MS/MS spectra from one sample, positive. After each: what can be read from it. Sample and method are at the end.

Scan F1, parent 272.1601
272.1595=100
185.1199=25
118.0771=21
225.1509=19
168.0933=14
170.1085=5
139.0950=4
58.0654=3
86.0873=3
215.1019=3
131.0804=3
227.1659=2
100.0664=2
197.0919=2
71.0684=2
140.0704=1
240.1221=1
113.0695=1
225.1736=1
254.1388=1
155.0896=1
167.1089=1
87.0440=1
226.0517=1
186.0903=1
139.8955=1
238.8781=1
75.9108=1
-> By mass alone: 140.0704 C7H10NO2+, 58.0654 C3H8N+. RT = 8.6 min

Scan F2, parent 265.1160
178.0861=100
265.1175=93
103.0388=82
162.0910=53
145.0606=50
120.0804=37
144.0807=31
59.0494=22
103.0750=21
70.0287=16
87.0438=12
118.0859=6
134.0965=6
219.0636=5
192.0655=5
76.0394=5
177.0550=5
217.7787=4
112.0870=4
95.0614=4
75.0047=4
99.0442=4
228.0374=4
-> Best ion formula, uncertain: C13H17N2O4+. RT = 8.6 min.
Peak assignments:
59.0494 = C3H7O+
70.0287 = C3H4NO+
76.0394 = C2H6NO2+
87.0438 = C4H7O2+
103.0388 = C4H7O3+
103.0750 = C5H11O2+
118.0859 = C5H12NO2+
120.0804 = C8H10N+
134.0965 = C9H12N+
144.0807 = C10H10N+
145.0606 = C5H9N2O3+
162.0910 = C10H12NO+
177.0550 = C10H9O3+
178.0861 = C10H12NO2+
192.0655 = C10H10NO3+
265.1175 = C13H17N2O4+ (precursor)

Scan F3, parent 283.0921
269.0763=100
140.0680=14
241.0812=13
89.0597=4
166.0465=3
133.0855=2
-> Best ion formula, uncertain: C12H15N2O6+. RT = 8.6 min.
Peak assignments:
241.0812 = C10H13N2O5+
269.0763 = C11H13N2O6+

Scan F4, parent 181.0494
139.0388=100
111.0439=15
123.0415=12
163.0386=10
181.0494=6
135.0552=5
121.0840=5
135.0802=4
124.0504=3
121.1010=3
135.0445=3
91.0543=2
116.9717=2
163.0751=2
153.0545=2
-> C9H9O4+; most likely C9H8O4 as [M+H]+. No structure assigned. RT = 8.7 min.
Peak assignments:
111.0439 = C6H7O2+
139.0388 = C7H7O3+
163.0386 = C9H7O3+
181.0494 = C9H9O4+ (precursor)

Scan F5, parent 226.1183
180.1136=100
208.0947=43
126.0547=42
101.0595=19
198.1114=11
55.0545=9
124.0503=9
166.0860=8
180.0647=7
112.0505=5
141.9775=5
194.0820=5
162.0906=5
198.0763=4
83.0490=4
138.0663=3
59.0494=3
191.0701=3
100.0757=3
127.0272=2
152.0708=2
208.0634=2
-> C10H16N3O3+; most likely C10H15N3O3 as [M+H]+. No structure assigned. Class: Carboxylic acids and derivatives. RT = 8.7 min.
Peak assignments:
55.0545 = C4H7+
83.0490 = C5H7O+
101.0595 = C5H9O2+
112.0505 = C4H6N3O+
124.0503 = C5H6N3O+
126.0547 = C6H8NO2+
166.0860 = C9H12NO2+
180.0647 = C9H10NO3+
180.1136 = C9H14N3O+

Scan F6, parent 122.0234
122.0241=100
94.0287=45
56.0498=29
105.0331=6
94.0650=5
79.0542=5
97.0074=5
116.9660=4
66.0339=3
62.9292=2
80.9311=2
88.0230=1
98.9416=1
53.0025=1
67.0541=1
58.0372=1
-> The ion is C6H4NO2+. RT = 8.7 min

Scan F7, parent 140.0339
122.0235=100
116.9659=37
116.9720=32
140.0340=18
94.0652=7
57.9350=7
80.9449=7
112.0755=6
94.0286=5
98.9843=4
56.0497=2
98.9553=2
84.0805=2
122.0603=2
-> C6H6NO3+; most likely C6H5NO3 as [M+H]+. No structure assigned. RT = 8.7 min.
Ranked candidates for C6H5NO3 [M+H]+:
0.05 2-hydroxy-2H-pyridine-5-carboxylic acid, O=C(O)C1=C=NC(O)C=C1
0.05 5-formyl-1H-pyrrole-2-carboxylic acid, O=Cc1ccc(C(=O)O)[nH]1
0.90 none of these
Peak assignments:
94.0286 = C5H4NO+
122.0235 = C6H4NO2+
140.0340 = C6H6NO3+ (precursor)

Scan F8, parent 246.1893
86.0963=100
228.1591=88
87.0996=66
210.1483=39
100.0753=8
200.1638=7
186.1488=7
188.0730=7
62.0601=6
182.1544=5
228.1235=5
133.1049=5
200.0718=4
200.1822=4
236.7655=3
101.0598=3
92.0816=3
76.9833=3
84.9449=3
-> By mass alone: 100.0753 C5H10NO+, 86.0963 C5H12N+, 62.0601 C2H8NO+. Commonly read as 86.0963 (leucine or isoleucine immonium), though other structures fit. RT = 8.7 min

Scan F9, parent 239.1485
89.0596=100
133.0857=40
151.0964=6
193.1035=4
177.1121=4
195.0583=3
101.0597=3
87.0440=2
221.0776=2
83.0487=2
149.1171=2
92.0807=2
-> [M+H]+ of C10H22O6; probably pentaethylene glycol, OCCOCCOCCOCCOCCO or a near isomer. Class: Organooxygen compounds. RT = 8.8 min.
Ranked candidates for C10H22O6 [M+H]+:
0.41 pentaethylene glycol, OCCOCCOCCOCCOCCO
0.59 none of these
Peak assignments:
89.0596 = C4H9O2+
133.0857 = C6H13O3+
151.0964 = C6H15O4+

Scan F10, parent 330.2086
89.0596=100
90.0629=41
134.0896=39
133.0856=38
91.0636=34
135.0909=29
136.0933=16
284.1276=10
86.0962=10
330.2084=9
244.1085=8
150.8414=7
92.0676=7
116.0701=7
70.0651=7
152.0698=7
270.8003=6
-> By mass alone: 133.0856 C6H13O3+, 116.0701 C5H10NO2+, 89.0596 C4H9O2+, 86.0962 C5H12N+, 70.0651 C4H8N+. Commonly read as 133.0856 (polyethylene glycol unit), 89.0596 (polyethylene glycol unit), though other structures fit. RT = 8.8 min

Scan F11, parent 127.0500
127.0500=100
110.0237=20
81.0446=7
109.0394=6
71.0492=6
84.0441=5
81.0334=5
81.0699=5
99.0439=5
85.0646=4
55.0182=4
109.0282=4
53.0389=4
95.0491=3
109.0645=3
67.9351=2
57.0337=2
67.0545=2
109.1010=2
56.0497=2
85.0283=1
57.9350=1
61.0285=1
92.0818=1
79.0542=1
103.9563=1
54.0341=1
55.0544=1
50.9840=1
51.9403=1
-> Likely Thymine, Cc1cnc(O)nc1O (C5H6N2O2, [M+H]+). Class: Diazines. RT = 8.8 min.
Ranked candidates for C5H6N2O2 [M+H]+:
0.86 Thymine, Cc1cnc(O)nc1O
0.14 none of these
Peak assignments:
53.0389 = C4H5+
54.0341 = C3H4N+
55.0182 = C3H3O+
55.0544 = C4H7+
56.0497 = C3H6N+
57.0337 = C3H5O+
61.0285 = C2H5O2+
71.0492 = C4H7O+
81.0446 = C4H5N2+
84.0441 = C4H6NO+
85.0283 = C4H5O2+
109.0394 = C5H5N2O+
110.0237 = C5H4NO2+
127.0500 = C5H7N2O2+ (precursor)

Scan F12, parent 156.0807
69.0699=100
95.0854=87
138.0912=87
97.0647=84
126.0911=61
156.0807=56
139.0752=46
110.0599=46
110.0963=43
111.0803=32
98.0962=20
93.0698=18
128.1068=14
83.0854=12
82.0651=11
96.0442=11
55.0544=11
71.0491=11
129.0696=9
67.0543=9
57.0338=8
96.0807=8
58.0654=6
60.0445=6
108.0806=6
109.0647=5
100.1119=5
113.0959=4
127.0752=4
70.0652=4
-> By mass alone: 129.0696 C10H9+. RT = 8.8 min

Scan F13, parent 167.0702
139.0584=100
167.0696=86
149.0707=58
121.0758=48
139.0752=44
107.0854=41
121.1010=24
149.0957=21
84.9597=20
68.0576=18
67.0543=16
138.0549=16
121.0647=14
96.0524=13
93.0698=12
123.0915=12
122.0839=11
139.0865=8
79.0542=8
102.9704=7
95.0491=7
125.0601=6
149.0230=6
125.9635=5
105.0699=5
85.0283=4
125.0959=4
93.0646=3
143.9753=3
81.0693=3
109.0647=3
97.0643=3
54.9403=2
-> Best ion formula, uncertain: C9H11O3+. A better scan would help confirm this. RT = 8.8 min

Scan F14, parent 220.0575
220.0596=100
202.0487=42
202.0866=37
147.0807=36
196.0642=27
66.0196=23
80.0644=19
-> The ion is C9H11NNaO4+. This ion alone may not settle the call. RT = 8.8 min

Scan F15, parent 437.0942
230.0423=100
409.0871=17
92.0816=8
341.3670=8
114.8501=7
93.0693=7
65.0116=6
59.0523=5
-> By mass alone: 93.0693 C7H9+. Formula candidates: C18H21N4O5S2+ 0.15. RT = 8.9 min

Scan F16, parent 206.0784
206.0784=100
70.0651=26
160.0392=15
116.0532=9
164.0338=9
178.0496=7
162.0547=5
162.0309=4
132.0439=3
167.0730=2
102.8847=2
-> The ion is C9H13NNaO3+. This ion alone may not settle the call. RT = 8.9 min

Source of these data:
Species: Homo sapiens
Treatment: vegan diet
Material: stool
Extract: lyophilized
Method: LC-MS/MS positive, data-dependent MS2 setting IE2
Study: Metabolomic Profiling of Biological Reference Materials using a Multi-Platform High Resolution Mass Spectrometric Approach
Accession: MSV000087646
